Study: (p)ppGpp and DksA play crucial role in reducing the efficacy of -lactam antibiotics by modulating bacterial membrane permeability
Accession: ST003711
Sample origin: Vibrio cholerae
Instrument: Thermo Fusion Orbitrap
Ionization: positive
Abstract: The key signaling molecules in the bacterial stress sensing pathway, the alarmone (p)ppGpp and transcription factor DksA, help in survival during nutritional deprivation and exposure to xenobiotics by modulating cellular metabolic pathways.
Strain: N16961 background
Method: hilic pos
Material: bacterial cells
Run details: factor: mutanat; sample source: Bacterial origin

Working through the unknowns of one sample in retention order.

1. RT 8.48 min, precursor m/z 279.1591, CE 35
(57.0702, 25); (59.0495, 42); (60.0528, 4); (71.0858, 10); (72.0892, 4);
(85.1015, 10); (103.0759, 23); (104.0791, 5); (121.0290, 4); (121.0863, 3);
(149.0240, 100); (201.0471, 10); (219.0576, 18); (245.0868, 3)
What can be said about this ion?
Ion C16H23O4+, likely [M+H]+ of C16H22O4; structure open. Estimated probability 0.78. The spectrum may be mixed.
Fragment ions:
57.0702: C4H9+
59.0495: C3H7O+
71.0858: C5H11+
85.1015: C6H13+
103.0759: C5H11O2+
121.0290: C7H5O2+
149.0240: C8H5O3+
Possible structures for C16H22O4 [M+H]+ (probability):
Dibutyl phthalate, CCCCOC(=O)c1ccccc1C(=O)OCCCC (0.25)
Octyl hydrogen phthalate, CCCCCCCCOC(=O)c1ccccc1C(=O)O (0.09)
Diisobutyl phthalate, CC(C)COC(=O)c1ccccc1C(=O)OCC(C)C (0.08)
none of these (0.58)

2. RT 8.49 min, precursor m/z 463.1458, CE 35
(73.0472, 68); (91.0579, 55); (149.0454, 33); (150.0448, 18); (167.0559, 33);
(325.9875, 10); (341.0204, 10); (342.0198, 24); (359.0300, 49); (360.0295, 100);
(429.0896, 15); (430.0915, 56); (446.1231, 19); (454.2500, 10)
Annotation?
Likely siloxane background ion. Estimated probability 0.95.

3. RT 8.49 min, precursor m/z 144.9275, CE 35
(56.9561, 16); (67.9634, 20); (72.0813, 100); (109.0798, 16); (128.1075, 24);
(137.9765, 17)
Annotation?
Not annotated.

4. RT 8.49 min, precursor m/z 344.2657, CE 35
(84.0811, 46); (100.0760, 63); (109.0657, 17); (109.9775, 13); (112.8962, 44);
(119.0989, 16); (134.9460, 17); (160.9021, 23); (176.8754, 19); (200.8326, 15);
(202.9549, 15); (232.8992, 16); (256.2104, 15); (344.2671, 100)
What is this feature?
No confident match or formula.

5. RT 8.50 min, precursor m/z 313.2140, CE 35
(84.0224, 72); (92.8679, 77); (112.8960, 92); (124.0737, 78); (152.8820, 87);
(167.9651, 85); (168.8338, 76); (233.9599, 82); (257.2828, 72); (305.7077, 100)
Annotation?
Ion formula C16H34KO3+; adduct and structure open. This ion alone may not settle the call. Some main peaks are unassigned, so the spectrum may be mixed.

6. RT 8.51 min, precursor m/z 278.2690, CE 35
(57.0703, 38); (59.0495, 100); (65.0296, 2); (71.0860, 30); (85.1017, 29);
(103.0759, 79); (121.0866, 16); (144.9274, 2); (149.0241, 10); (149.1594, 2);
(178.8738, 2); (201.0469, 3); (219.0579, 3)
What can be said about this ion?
[M+NH4]+ of C15H32O3; a weak lead is 1-[2-(2-methoxyethoxy)ethoxy]decane, CCCCCCCCCCOCCOCCOC or something close to it. Estimated probability 0.52.
Fragment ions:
57.0703: C4H9+
59.0495: C3H7O+
71.0860: C5H11+
85.1017: C6H13+
103.0759: C5H11O2+
121.0866: C5H13O3+
Possible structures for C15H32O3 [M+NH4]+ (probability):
1-[2-(2-methoxyethoxy)ethoxy]decane, CCCCCCCCCCOCCOCCOC (0.52)
2-(1-decoxypropan-2-yloxy)ethanol, CCCCCCCCCCOCC(C)OCCO (0.04)
none of these (0.44)

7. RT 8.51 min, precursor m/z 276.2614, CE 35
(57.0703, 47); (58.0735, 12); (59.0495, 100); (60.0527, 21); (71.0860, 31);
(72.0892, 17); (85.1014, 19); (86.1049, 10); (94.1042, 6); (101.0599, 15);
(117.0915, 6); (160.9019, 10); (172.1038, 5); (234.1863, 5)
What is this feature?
Ion C16H35O3+, likely [M+H]+ of C16H34O3; structure open. The selected precursor is its M+1 isotope peak. Estimated probability 0.92.

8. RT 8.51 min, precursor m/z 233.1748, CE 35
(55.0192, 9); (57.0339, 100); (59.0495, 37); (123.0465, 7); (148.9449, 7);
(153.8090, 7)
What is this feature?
Best ion formula, uncertain: C12H25O4+. Estimated probability 0.75.
Fragment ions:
57.0339: C3H5O+
59.0495: C3H7O+
Possible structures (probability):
Tetrapropylene glycol, CC(O)COC(C)COC(C)COC(C)CO as [M+H-H2O]+ (0.05)
3-[3-(3-prop-2-enoxypropoxy)propoxy]propan-1-ol, C=CCOCCCOCCCOCCCO as [M+H]+ (0.05)
4-butoxy-1,1-diethoxybutan-2-one, CCCCOCCC(=O)C(OCC)OCC as [M+H]+ (0.04)
CC=COC(C)COCC(C)OCC(C)O as [M+H]+ (in silico) (0.03)
none of these (0.83)

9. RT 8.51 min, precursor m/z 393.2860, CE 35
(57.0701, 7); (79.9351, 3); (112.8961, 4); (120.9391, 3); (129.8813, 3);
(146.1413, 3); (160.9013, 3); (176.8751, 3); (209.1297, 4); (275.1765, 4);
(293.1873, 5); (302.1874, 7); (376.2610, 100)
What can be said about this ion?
[M+NH4]+ of C21H33N3O3; a weak lead is CC(C)(C)C(=O)Nc1cc(NC(=O)C(C)(C)C)cc(NC(=O)C(C)(C)C)c1 or something close to it. Estimated probability 0.51.
Fragment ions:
57.0701: C4H9+
275.1765: C16H23N2O2+
293.1873: C16H25N2O3+
376.2610: C21H34N3O3+ (NH3 lost)
Possible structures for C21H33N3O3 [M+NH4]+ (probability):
CC(C)(C)C(=O)Nc1cc(NC(=O)C(C)(C)C)cc(NC(=O)C(C)(C)C)c1 (0.43)
none of these (0.57)

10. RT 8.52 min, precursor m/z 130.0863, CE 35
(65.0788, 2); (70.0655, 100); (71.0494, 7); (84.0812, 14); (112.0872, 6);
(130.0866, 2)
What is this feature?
Ion C6H12NO2+, likely [M+H]+ of C6H11NO2; structure open. Estimated probability 0.87.
Fragment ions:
70.0655: C4H8N+ (C2H4O2 lost)
71.0494: C4H7O+ (C2H5NO lost)
84.0812: C5H10N+ (CH2O2 lost)
130.0866: C6H12NO2+ (precursor)

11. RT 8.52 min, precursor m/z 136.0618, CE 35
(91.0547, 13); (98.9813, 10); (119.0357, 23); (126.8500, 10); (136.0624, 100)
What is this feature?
Ion formula C5H6N5+; adduct and structure open.

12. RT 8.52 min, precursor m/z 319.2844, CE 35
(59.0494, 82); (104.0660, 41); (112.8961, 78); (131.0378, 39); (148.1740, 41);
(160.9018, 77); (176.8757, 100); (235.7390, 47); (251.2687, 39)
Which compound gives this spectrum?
Best ion formula, uncertain: C18H39O4+. This ion alone may not settle the call. Some main peaks are unassigned, so the spectrum may be mixed.

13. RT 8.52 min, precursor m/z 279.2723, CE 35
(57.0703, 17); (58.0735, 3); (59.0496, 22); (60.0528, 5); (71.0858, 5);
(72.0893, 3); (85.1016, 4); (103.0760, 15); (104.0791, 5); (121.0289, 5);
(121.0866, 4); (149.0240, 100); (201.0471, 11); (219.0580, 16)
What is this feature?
Ion formula C15H36NO3+; adduct and structure open. The selected precursor is its M+1 isotope peak. The spectrum may be mixed.

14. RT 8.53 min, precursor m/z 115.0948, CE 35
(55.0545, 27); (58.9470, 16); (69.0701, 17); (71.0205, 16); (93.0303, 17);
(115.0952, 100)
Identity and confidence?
Ion formula C6H12NO+; adduct and structure open. The selected precursor is its M+1 isotope peak. The spectrum may be mixed.

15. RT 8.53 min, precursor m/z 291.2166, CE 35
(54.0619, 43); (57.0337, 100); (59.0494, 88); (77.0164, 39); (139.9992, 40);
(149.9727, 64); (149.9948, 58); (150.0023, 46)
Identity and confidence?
Best ion formula, uncertain: C15H31O5+.
